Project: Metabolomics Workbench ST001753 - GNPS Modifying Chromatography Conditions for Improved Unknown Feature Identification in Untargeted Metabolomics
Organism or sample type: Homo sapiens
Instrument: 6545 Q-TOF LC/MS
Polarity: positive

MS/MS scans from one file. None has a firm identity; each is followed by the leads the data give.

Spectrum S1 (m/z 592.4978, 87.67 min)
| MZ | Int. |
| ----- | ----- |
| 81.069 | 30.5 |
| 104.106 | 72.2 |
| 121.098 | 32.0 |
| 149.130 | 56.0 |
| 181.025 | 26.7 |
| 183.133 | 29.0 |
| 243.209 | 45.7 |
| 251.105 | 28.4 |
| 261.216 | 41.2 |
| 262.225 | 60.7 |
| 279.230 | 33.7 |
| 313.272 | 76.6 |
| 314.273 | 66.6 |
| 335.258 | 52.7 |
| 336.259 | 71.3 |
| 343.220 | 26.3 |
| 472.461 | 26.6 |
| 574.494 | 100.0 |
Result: By mass alone: 104.106 C5H14NO+, 81.069 C6H9+.

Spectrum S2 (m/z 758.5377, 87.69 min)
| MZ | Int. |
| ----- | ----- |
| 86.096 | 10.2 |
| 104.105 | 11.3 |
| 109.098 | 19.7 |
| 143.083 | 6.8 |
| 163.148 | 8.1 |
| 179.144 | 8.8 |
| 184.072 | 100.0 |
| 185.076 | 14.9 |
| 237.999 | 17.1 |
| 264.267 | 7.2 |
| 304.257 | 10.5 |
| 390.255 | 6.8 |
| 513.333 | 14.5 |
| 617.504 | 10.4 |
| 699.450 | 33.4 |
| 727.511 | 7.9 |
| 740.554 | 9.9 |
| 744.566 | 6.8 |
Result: By mass alone: 163.148 C12H19+, 86.096 C5H12N+.

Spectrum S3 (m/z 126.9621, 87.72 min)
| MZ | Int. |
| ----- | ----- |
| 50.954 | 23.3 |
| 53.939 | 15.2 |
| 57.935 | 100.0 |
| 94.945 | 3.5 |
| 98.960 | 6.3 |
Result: Reads as inorganic or metal-containing ion.

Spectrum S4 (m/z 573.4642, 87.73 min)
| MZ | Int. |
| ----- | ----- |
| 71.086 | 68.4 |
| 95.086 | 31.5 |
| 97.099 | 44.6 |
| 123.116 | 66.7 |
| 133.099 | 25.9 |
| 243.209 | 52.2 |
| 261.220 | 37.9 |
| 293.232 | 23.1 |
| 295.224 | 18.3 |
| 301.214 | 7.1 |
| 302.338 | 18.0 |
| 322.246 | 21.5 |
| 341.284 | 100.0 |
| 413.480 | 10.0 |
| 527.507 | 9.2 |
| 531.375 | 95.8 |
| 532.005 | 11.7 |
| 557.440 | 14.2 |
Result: By mass alone: 123.116 C9H15+, 95.086 C7H11+, 71.086 C5H11+.

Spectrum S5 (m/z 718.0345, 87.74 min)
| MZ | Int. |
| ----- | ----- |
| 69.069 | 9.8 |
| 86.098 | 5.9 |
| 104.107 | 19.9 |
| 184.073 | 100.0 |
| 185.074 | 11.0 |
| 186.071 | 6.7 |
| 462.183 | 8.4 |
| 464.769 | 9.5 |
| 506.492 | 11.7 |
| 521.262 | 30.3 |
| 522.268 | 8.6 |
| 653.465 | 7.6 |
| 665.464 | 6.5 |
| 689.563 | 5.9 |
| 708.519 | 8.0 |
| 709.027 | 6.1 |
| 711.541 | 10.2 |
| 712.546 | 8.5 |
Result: By mass alone: 104.107 C5H14NO+, 69.069 C5H9+.

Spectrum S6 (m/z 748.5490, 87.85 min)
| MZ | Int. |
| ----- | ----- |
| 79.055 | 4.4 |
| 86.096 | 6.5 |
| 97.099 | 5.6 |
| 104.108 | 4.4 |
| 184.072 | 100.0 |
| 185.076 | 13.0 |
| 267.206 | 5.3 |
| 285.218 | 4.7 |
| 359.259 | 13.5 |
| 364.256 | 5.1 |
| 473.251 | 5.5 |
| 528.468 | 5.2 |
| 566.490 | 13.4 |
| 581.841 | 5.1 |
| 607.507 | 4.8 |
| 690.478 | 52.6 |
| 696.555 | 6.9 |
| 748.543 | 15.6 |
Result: A weak lead: PS O-34:1, C40H78NO9P, [M+H]+.
Peaks: 79.055: C6H7+; 86.096: C5H12N+; 104.108: C5H14NO+; 184.072: C9H12O4+•; 267.206: C13H32O3P+; 359.259: C23H35O3+; 607.507: C34H72O6P+; 748.543: precursor

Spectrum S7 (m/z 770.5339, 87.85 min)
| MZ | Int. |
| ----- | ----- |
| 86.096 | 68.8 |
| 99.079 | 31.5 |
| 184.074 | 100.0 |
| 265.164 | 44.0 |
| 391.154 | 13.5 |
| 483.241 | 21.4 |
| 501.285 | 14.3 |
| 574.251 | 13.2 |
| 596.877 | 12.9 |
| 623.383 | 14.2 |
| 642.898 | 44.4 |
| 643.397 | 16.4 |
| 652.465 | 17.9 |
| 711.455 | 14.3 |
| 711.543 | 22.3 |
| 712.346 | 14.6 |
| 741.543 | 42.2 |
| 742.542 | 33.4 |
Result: Likely the lipid PC 34:4;O (C42H76NO9P, [M+H]+).
Peaks: 86.096: C5H12N+; 265.164: C12H25O6+; 483.241: C24H38NO7P+•; 501.285: C25H44NO7P+•; 643.397: C34H60O9P+; 711.455: C39H68O9P+ (C3H9N lost); 742.542: C41H77NO8P+ (CO lost)

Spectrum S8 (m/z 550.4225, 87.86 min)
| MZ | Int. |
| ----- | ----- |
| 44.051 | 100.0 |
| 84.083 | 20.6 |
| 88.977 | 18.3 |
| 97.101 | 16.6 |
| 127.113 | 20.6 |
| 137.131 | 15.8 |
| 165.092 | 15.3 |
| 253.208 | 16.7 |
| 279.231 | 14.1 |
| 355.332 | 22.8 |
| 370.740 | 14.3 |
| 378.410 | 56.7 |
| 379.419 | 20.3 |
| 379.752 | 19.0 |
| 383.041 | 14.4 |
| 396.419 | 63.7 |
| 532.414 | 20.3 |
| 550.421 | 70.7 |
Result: By mass alone: 127.113 C8H15O+, 97.101 C7H13+, 44.051 C2H6N+.

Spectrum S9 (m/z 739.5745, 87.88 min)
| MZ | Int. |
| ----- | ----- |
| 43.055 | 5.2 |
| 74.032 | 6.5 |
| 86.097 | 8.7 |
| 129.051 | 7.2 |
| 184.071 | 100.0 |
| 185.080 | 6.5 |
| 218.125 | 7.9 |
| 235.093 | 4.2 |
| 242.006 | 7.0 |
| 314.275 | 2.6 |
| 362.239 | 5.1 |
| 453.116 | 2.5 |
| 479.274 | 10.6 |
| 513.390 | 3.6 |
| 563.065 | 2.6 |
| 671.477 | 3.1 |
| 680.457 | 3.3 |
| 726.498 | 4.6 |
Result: By mass alone: 86.097 C5H12N+, 43.055 C3H7+.

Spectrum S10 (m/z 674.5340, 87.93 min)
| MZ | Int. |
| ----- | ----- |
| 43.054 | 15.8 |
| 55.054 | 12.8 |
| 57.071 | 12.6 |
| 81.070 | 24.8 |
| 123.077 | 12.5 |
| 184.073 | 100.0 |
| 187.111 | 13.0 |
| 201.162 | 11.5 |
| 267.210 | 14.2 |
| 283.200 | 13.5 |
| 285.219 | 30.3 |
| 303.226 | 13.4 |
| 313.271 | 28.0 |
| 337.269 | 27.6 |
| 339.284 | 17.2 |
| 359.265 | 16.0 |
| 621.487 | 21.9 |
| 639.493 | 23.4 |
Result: Neutral losses: H2O + NH3 to 639.493. By mass alone: 81.070 C6H9+, 57.071 C4H9+, 55.054 C4H7+, 43.054 C3H7+.

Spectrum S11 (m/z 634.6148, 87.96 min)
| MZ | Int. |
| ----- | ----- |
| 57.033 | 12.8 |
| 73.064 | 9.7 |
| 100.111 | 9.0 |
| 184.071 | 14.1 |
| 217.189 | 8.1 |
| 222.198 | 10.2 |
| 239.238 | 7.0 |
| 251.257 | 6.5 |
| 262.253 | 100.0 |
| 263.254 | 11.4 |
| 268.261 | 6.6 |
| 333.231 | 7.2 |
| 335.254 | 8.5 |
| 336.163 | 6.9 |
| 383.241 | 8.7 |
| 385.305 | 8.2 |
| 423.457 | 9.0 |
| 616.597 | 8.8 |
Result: Likely the lipid Cer 41:2;O2 (C41H79NO3, [M+H]+).
Peaks: 57.033: C3H5O+; 73.064: C4H9O+; 100.111: C6H14N+; 239.238: C16H31O+; 262.253: C18H32N+; 268.261: C17H34NO+; 423.457: C29H59O+

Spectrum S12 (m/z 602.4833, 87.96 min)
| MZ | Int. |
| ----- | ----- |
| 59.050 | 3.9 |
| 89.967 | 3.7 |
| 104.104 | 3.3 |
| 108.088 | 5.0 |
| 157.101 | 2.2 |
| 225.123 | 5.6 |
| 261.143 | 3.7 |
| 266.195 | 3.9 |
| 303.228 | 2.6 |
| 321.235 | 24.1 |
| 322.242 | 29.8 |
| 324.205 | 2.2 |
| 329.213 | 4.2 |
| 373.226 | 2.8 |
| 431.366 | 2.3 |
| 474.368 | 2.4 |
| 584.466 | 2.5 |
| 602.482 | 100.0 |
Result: By mass alone: 157.101 C12H13+, 59.050 C3H7O+.

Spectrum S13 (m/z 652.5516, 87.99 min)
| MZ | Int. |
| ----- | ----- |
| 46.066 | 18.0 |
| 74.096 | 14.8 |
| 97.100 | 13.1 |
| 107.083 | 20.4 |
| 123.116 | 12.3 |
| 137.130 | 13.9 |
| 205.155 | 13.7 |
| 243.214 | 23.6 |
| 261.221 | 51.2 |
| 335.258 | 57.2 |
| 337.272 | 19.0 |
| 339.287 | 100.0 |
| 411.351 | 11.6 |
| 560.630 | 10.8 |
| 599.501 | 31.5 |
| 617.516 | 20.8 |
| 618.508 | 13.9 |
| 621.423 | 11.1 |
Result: Ion formula probably C39H74NO6+.
Peaks: 97.100: C7H13+; 123.116: C9H15+; 261.221: C18H29O+; 335.258: C21H35O3+; 337.272: C21H37O3+; 339.287: C21H39O3+; 599.501: C39H67O4+ (2 H2O + NH3 lost); 617.516: C39H69O5+ (H2O + NH3 lost); 618.508: C38H68NO5+ (CH6O lost)

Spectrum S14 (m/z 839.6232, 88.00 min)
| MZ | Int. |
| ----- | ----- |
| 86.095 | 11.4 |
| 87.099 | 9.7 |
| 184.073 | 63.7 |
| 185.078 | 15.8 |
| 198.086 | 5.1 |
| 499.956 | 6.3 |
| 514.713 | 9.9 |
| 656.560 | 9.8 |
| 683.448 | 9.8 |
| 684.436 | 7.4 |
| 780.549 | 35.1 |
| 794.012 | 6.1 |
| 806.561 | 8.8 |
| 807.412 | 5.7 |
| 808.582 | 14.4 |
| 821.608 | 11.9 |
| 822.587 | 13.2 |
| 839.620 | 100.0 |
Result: Neutral losses: H2O to 821.608, CH5N to 808.582, C3H9N to 780.549.

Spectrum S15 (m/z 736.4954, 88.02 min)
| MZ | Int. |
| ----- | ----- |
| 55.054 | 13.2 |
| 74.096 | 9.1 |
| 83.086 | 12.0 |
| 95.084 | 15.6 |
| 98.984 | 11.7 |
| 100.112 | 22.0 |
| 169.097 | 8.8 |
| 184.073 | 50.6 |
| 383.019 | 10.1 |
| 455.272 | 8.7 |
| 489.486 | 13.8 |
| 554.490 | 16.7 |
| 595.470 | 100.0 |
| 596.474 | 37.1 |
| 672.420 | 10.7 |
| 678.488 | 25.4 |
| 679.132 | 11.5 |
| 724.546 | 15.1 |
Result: Ion formula probably C41H71NO8P+.
Peaks: 55.054: C4H7+; 74.096: C4H12N+; 83.086: C6H11+; 98.984: H4O4P+; 100.112: C6H14N+; 184.073: C5H15NO4P+; 595.470: C39H63O4+

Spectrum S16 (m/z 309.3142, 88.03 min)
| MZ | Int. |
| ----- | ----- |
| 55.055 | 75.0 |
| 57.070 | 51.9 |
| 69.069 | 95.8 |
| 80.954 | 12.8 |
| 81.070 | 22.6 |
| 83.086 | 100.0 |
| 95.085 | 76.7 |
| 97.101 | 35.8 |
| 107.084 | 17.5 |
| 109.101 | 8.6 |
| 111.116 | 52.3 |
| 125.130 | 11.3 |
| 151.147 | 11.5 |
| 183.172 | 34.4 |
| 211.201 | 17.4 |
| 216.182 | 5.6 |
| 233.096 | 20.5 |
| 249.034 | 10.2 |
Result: Ion formula probably C21H41O+.
Peaks: 55.055: C4H7+; 57.070: C4H9+; 69.069: C5H9+; 81.070: C6H9+; 83.086: C6H11+; 95.085: C7H11+; 97.101: C7H13+; 109.101: C8H13+; 111.116: C8H15+; 151.147: C11H19+

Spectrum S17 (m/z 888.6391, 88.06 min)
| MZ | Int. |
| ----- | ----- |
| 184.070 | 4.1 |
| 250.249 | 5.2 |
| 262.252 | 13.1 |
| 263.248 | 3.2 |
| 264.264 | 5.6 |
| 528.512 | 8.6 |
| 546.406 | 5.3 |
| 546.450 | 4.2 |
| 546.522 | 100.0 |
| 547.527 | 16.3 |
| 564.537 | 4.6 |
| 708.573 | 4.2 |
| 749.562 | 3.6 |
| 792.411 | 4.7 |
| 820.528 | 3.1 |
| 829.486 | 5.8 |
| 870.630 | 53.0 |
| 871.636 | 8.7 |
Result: A weak lead: Hex2Cer 36:2;O2, C48H89NO13, [M+H]+.
Peaks: 262.252: C18H32N+; 528.512: C36H66NO+; 546.450: C34H60NO4+; 546.522: C36H68NO2+; 564.537: C36H70NO3+; 708.573: C42H78NO7+; 870.630: C48H88NO12+ (H2O lost)

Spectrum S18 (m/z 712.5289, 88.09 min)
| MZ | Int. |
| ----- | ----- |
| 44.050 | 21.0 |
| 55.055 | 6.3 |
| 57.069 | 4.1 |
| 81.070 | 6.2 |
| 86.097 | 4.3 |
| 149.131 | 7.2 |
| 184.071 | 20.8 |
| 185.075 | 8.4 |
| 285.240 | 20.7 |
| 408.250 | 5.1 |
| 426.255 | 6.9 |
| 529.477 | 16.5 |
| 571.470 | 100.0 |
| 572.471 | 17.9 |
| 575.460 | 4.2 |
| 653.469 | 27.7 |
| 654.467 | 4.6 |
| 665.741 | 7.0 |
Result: A weak lead: PC 32:2, C40H76NO8P, [M+H-H2O]+.
Peaks: 44.050: C2H6N+; 55.055: C4H7+; 57.069: C4H9+; 81.070: C6H9+; 86.097: C5H12N+; 149.131: C11H17+; 408.250: C19H39NO6P+; 571.470: C37H63O4+; 575.460: C36H64O3P+

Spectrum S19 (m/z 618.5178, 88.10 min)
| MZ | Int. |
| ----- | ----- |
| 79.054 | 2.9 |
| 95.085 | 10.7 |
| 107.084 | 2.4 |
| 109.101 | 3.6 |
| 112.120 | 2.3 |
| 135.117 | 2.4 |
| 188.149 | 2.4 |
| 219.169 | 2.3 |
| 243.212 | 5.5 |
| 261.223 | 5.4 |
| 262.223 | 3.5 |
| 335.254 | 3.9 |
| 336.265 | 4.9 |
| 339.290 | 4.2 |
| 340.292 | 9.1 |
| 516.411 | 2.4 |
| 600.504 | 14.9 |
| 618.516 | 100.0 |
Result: Neutral losses: H2O to 600.504. By mass alone: 135.117 C10H15+, 109.101 C8H13+, 95.085 C7H11+, 79.054 C6H7+.

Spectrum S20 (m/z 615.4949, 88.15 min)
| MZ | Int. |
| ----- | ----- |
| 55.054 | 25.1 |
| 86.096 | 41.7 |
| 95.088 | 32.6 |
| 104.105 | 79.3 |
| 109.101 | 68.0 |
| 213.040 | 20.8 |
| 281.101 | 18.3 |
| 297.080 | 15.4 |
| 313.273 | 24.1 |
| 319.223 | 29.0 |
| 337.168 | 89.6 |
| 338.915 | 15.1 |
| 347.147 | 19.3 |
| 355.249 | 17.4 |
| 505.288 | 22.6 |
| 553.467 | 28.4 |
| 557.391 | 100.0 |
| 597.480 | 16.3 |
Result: Neutral losses: H2O to 597.480. By mass alone: 109.101 C8H13+, 86.096 C5H12N+, 55.054 C4H7+.

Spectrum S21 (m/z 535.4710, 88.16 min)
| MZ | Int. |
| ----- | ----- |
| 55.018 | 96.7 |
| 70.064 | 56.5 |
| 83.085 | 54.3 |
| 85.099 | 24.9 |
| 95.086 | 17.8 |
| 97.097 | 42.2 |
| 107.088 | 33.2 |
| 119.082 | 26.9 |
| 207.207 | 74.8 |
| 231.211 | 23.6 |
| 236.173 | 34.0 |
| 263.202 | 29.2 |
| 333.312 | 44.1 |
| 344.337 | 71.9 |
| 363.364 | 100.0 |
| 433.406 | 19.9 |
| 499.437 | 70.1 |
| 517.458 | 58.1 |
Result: Neutral losses: H2O to 517.458. By mass alone: 95.086 C7H11+, 83.085 C6H11+, 70.064 C4H8N+, 55.018 C3H3O+.

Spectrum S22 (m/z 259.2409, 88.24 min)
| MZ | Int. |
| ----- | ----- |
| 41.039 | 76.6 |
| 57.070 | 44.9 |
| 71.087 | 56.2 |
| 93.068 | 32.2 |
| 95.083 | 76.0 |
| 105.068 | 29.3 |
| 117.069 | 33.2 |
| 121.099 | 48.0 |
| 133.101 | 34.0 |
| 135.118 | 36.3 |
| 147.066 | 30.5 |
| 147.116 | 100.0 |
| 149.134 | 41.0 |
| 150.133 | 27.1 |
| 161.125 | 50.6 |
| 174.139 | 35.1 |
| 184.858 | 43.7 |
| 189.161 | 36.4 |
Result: By mass alone: 147.116 C11H15+, 133.101 C10H13+, 117.069 C9H9+, 71.087 C5H11+, 57.070 C4H9+, 41.039 C3H5+.

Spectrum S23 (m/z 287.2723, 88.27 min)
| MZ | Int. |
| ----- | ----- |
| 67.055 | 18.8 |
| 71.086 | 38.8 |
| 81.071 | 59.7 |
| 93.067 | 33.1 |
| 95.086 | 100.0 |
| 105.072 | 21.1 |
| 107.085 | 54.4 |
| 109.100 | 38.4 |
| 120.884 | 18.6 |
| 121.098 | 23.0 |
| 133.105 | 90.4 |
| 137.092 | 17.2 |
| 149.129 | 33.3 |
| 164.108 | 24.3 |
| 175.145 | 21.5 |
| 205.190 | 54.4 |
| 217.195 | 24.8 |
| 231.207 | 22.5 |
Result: By mass alone: 95.086 C7H11+, 81.071 C6H9+, 71.086 C5H11+, 67.055 C5H7+.

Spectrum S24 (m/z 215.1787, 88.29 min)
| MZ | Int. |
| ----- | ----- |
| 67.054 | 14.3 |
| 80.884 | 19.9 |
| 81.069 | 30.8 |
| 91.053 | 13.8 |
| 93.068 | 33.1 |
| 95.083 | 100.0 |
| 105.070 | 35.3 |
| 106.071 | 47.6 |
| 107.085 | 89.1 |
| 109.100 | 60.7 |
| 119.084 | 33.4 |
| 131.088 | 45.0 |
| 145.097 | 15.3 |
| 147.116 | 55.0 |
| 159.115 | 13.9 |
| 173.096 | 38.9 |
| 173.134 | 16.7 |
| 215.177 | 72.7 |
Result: Neutral losses: C4H8 to 159.115, C5H8 to 147.116. By mass alone: 107.085 C8H11+, 105.070 C8H9+, 67.054 C5H7+.

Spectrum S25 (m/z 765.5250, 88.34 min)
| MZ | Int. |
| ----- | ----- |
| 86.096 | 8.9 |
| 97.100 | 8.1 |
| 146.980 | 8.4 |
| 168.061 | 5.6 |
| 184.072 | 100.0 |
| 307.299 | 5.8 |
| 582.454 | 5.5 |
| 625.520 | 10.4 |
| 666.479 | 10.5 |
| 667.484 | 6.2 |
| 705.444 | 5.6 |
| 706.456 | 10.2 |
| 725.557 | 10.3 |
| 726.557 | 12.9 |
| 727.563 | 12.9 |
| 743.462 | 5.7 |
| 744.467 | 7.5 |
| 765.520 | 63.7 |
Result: By mass alone: 97.100 C7H13+, 86.096 C5H12N+.
